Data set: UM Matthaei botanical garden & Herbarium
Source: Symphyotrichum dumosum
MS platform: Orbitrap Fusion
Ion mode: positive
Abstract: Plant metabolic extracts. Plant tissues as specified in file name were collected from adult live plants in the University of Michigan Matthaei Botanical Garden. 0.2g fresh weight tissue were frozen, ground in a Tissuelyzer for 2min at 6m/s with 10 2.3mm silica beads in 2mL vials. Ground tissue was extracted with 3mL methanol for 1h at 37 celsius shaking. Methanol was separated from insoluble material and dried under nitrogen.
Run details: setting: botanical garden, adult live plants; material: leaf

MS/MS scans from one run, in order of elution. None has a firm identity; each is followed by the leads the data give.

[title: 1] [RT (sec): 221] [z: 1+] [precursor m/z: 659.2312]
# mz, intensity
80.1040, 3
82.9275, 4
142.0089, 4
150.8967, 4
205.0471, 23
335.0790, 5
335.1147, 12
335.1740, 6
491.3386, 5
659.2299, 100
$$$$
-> Best ion formula, uncertain: C31H40NaO14+. This scan alone may not settle the call.

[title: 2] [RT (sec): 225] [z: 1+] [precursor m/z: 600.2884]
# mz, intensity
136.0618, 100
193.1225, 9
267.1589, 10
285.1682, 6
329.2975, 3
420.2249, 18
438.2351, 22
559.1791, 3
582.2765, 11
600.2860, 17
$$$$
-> Best ion formula, uncertain: C26H42N5O11+. Confidence 0.51.
Peak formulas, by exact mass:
- 136.0618: C5H6N5+
- 193.1225: C12H17O2+
- 267.1589: C15H23O4+
- 420.2249: C20H30N5O5+
- 438.2351: C20H32N5O6+
- 582.2765: C26H40N5O10+ loss of H2O
- 600.2860: precursor

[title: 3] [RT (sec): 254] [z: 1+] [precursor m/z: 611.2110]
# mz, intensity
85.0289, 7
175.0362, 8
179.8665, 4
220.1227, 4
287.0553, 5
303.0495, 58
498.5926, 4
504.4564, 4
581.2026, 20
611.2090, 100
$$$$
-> Neutral losses: CH2O to 581.2026. Small ions: 85.0289 C4H5O2+.
